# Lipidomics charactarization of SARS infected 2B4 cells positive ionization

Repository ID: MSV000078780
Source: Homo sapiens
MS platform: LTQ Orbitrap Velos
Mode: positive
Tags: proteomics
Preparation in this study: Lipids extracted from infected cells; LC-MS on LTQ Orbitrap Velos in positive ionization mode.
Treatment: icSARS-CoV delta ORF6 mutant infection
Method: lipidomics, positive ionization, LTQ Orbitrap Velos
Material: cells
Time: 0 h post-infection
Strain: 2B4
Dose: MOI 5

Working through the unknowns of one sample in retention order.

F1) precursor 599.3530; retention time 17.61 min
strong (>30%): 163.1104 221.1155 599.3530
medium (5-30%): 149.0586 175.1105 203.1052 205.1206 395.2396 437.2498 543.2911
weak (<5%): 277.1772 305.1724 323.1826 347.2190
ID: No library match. Tentative formulas, best first: C35H51O8+ (score 0.85, explains 100%). The first would be C35H50O8 as [M+H]+. Assuming C35H51O8+: fragment formulas: 543.2911 C31H43O8+, 437.2498 C24H37O7+, 395.2396 C22H35O6+, 347.2190 C21H31O4+, 323.1826 C18H27O5+, 305.1724 C18H25O4+, 277.1772 C17H25O3+, 221.1155 C13H17O3+, 205.1206 C13H17O2+, 203.1052 C13H15O2+, 175.1105 C12H15O+, 163.1104 C11H15O+, 149.0586 C9H9O2+. Neutral losses: C4H8 to 543.2911.

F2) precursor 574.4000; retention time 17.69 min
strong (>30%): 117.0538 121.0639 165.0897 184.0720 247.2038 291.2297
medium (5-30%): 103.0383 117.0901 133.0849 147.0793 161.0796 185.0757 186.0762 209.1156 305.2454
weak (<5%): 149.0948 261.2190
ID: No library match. No formula scored well. Small ions: 133.0849 C6H13O3+, 121.0639 C8H9O+, 117.0901 C6H13O2+, 117.0538 C5H9O3+, 103.0383 C4H7O3+.

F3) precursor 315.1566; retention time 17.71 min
strong (>30%): 315.1574 [C19H23O4+ (precursor)]
medium (5-30%): 259.0948 [C15H15O4+ (C4H8 lost)]
weak (<5%): 95.0851 [C7H11+] 100.0751 104.0701 106.0856 111.0798 [C7H11O+] 118.0856 123.0797 [C8H11O+] 139.0746 [C8H11O2+] 177.0900 [C11H13O2+] 187.1108 [C13H15O+] 231.1005 [C14H15O3+ (C5H8O lost)] 233.1495 245.1495 254.2826 259.1683 [C17H23O2+ (C2O2 lost)] 271.1681 [C18H23O2+ (CO2 lost)] 287.1627 [C18H23O3+ (CO lost)] 296.2934 297.2961
ID: Best ion formula, uncertain: C19H23O4+. A better scan would help confirm this.

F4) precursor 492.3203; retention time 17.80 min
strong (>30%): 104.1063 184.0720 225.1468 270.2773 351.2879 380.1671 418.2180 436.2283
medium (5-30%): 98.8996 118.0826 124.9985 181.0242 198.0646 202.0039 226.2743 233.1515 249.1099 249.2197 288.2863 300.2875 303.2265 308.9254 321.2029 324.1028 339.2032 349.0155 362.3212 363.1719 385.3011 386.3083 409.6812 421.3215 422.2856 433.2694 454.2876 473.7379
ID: Best ion formula, uncertain: C28H47NO4P+. The call may need more than this one scan.

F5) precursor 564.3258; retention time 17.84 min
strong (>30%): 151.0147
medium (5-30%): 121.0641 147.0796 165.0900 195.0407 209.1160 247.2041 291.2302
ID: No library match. Tentative formulas, best first: C27H51NO9P+ (score 0.74, explains 100%). The first would be C27H50NO9P as [M+H]+. Assuming C27H51NO9P+: fragments: 291.2302 C19H31O2+, 247.2041 C17H27O+, 209.1160 C12H17O3+, 195.0407 C6H12O5P+, 165.0900 C10H13O2+, 151.0147 C4H8O4P+, 147.0796 C10H11O+, 121.0641 C8H9O+.

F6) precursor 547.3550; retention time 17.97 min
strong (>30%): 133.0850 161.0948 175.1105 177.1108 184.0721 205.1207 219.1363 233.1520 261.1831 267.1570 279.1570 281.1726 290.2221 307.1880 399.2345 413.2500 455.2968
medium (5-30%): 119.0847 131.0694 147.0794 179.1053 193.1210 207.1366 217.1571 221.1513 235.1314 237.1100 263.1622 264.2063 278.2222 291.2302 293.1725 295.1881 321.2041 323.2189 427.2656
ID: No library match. Tentative formulas, best first: C27H51N2O9+ (score 0.38, explains 95%). Small ions: 133.0850 C6H13O3+, 131.0694 C6H11O3+, 119.0847 C9H11+. Often a marker: 133.0850 (polyethylene glycol unit); isomers are possible.

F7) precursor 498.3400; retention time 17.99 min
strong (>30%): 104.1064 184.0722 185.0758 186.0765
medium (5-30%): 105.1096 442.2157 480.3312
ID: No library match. No formula scored well. Neutral losses: H2O to 480.3312. Small ions: 104.1064 C5H14NO+. Often a marker: 104.1064 (choline); isomers are possible.

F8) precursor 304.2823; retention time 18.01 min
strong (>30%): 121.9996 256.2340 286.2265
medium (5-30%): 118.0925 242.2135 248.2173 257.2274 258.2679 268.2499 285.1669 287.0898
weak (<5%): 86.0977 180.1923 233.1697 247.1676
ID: Best ion formula, uncertain: C17H38NO3+. A better scan would help confirm this.

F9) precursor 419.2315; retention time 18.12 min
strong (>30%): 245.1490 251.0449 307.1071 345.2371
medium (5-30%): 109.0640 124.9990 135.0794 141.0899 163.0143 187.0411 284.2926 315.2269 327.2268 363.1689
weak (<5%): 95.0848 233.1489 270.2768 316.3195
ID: The ion is C24H36O4P+. May be an in-source fragment.

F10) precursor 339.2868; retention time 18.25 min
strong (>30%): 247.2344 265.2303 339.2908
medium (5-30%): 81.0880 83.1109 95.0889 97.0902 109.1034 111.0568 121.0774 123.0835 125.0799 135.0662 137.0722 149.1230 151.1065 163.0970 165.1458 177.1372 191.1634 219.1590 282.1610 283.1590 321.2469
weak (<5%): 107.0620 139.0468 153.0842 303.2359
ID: The ion is C21H39O3+. A better scan would help confirm this. Some main peaks are unassigned, so the spectrum may be mixed.

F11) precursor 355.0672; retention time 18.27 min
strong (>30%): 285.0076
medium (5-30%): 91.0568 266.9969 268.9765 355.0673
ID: Reads as siloxane background ion.

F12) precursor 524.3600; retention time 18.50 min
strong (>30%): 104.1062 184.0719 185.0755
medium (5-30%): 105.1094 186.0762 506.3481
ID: Best ion formula, uncertain: C26H53NO7P+. Likely class: Glycerophospholipids. The selected precursor is its M+2 isotope peak.

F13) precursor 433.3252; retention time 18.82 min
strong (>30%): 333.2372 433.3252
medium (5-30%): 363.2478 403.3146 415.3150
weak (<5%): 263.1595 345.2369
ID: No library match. Tentative formulas, best first: C25H46NaO4+ (score 0.36, explains 100%); C22H45N2O6+ (score 0.19, explains 88%). Neutral losses: H2O to 415.3150.

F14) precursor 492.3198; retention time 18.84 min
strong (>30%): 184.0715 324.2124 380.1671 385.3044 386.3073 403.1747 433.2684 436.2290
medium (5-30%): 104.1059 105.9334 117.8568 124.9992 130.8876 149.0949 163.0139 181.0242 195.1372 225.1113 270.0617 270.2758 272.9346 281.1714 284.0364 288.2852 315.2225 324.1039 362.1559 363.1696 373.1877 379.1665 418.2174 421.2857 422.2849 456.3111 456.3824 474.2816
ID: Best ion formula, uncertain: C28H47NO4P+. The call may need more than this one scan.

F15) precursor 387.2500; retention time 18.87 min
strong (>30%): 229.1206 [C15H17O2+] 233.1519 [C15H21O2+] 285.1825 [C19H25O2+] 351.2030 387.2513 [C24H35O4+ (precursor)]
medium (5-30%): 93.0689 [C7H9+] 95.0850 [C7H11+] 99.0435 [C5H7O2+] 105.0694 [C8H9+] 173.0585 [C11H9O2+] 181.0840 [C10H13O3+] 203.0599 270.2782 313.1764 [C20H25O3+ (C4H10O lost)] 313.2184 315.2276 331.1495 331.1865 341.2069 369.2451
weak (<5%): 107.0846 [C8H11+] 111.0797 [C7H11O+] 131.0852 [C10H11+] 135.1151 [C10H15+] 225.2199 [C15H29O+] 271.2796 275.0808 281.1238 327.2957 331.1031
ID: Best ion formula, uncertain: C24H35O4+.

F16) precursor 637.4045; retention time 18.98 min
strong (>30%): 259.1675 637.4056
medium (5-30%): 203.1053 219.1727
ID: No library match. Tentative formulas, best first: C39H57O7+ (score 0.83, explains 100%). The first would be C39H56O7 as [M+H]+. Assuming C39H57O7+: fragments: 259.1675 C17H23O2+, 219.1727 C15H23O+, 203.1053 C13H15O2+.
